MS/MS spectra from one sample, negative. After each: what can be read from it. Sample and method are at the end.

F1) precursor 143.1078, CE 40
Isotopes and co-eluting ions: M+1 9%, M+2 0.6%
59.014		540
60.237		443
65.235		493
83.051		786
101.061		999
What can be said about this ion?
C8H15O2-; most likely C8H16O2 as [M-H]-. No structure assigned. Confidence 0.99. Observed at 3.7 min.
Possible structures for C8H16O2 [M-H]- (probability): Isopropyl isovalerate, CC(C)CC(=O)OC(C)C (0.25); Propyl isovalerate, CCCOC(=O)CC(C)C (0.11); Propyl valerate, CCCCC(=O)OCCC (0.09); propan-2-yl (2R)-2-methylbutanoate, CCC(C)C(=O)OC(C)C (0.06); oct-1-ene-4,4-diol, C=CCC(O)(O)CCCC (0.03); none of these (0.46)
Annotated peaks: 59.014 C2H3O2-; 83.051 C5H7O-; 101.061 C5H9O2-

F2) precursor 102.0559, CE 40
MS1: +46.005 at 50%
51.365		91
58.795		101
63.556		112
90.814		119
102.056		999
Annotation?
The ion is C4H8NO2-. A better scan would help confirm this. Observed at 3.7 min.

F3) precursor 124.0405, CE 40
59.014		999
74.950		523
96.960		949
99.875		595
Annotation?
C6H6NO2-; most likely C6H7NO2 as [M-H]-. No structure assigned. Much of the strong signal is not assigned to this ion. Observed at 3.8 min.

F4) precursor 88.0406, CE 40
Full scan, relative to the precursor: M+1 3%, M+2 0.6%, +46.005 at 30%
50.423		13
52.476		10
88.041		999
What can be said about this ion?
Best ion formula, uncertain: C3H6NO2-. Possibly formed in the source. Observed at 3.8 min.

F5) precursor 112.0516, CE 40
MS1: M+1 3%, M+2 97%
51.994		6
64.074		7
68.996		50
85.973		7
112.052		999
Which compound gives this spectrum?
Best ion formula, uncertain: C4H6N3O-. Observed at 3.8 min.

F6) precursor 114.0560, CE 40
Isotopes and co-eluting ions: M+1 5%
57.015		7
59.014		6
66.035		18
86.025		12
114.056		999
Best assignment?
C5H8NO2-; most likely C5H9NO2 as [M-H]-. No structure assigned. Confidence 0.90. Observed at 3.8 min.
Possible structures for C5H9NO2 [M-H]- (probability): N-Allylglycine, C=CCNCC(=O)O (0.06); 1-Aminocyclobutanecarboxylic acid, NC1(C(=O)O)CCC1 (0.04); none of these (0.90)
Annotated peaks: 59.014 C2H3O2-; 66.035 C4H4N-; 86.025 C3H4NO2-; 114.056 precursor

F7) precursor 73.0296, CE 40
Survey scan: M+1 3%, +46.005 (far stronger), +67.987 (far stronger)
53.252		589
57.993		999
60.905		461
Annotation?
The ion is C3H5O2-. Possibly formed in the source. Much of the strong signal is not assigned to this ion. Observed at 3.9 min.

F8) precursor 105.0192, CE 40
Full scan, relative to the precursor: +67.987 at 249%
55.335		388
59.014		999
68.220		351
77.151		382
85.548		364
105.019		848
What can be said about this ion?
The ion is C3H5O4-. A better scan would help confirm this. Observed at 3.9 min.

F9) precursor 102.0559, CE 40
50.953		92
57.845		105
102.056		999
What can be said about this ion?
The ion is C4H8NO2-. A better scan would help confirm this. The spectrum may be mixed. Observed at 3.9 min.

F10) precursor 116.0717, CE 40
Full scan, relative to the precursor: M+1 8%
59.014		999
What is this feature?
The ion is C5H10NO2-. Confidence 1.00. Observed at 3.9 min.
Annotated peaks: 59.014 C2H3O2-

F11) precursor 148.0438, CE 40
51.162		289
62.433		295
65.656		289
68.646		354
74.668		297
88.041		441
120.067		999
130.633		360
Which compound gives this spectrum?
The ion is C5H10NO2S-. A better scan would help confirm this. Much of the strong signal is not assigned to this ion. Observed at 3.9 min.

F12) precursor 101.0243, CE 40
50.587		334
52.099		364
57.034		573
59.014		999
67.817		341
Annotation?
The ion is C4H5O3-. Confidence 1.00. Observed at 4.0 min.
Annotated peaks: 57.034 C3H5O-; 59.014 C2H3O2-

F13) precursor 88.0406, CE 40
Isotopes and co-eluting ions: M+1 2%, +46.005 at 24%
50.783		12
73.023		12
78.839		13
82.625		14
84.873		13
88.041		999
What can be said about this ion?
Best ion formula, uncertain: C3H6NO2-. Possibly formed in the source. Observed at 4.0 min.

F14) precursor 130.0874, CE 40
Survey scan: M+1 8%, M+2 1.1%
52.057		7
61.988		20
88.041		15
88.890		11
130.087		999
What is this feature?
Best ion formula, uncertain: C6H12NO2-. Observed at 4.0 min.

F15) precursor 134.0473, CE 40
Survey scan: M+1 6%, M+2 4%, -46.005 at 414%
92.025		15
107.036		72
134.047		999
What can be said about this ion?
The ion is C5H4N5-. Confidence 1.00. Observed at 4.1 min.
Annotated peaks: 92.025 C4H2N3-; 107.036 C4H3N4-; 134.047 precursor

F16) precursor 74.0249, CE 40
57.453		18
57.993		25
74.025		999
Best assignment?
Best ion formula, uncertain: C2H4NO2-. A better scan would help confirm this. Confidence 0.71. Observed at 4.1 min.
Possible structures for C2H5NO2 [M-H]- (probability): Acetohydroxamic acid, CC(=O)NO (0.18); none of these (0.82)
Annotated peaks: 57.993 CNO2-; 74.025 precursor

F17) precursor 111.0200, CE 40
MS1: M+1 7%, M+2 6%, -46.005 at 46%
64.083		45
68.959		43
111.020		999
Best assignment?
The ion is C4H3N2O2-. A better scan would help confirm this. Observed at 4.1 min.

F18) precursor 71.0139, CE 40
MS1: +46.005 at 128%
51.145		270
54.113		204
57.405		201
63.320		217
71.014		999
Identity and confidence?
The ion is C3H3O2-. Possibly formed in the source. Observed at 4.1 min.

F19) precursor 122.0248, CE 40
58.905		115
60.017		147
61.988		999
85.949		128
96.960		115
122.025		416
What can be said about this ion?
Best ion formula, uncertain: C6H4NO2-. Much of the strong signal is not assigned to this ion. The spectrum may be mixed. Observed at 4.1 min.

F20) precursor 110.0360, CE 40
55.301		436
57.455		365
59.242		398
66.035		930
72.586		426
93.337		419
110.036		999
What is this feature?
The ion is C4H4N3O-. A better scan would help confirm this. The spectrum may be mixed. Observed at 4.2 min.

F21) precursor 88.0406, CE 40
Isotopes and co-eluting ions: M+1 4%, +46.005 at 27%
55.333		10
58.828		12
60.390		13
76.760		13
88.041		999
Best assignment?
The ion is C3H6NO2-. Possibly formed in the source. Observed at 4.2 min.

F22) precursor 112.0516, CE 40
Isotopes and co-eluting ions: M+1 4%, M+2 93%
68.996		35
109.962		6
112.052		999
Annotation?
The ion is C4H6N3O-. A better scan would help confirm this. Observed at 4.2 min.

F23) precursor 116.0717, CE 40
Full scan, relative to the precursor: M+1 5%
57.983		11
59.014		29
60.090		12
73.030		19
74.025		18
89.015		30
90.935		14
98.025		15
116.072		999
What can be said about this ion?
The ion is C5H10NO2-. A better scan would help confirm this. Observed at 4.2 min.

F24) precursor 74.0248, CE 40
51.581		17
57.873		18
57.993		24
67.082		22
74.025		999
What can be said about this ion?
Best ion formula, uncertain: C2H4NO2-. A better scan would help confirm this. Observed at 4.2 min.

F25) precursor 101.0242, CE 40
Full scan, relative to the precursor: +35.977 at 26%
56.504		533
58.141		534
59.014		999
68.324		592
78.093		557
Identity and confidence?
The ion is C4H5O3-. A better scan would help confirm this. Much of the strong signal is not assigned to this ion. Observed at 4.2 min.

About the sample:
Organism: Homo sapiens
MS platform: Thermo Q Exactive Plus Orbitrap
Clinical group: glioblastoma
Material: tumor-infiltrating myeloid cells
Sample metadata: chromatography: HILIC; Water''s Xbridge amide (100 x 3mm, 3.5 um); treatment: Tumor
Title: Title: Myeloid cell-derived creatine in the hypoxic niche promotes glioblastoma growth
Repository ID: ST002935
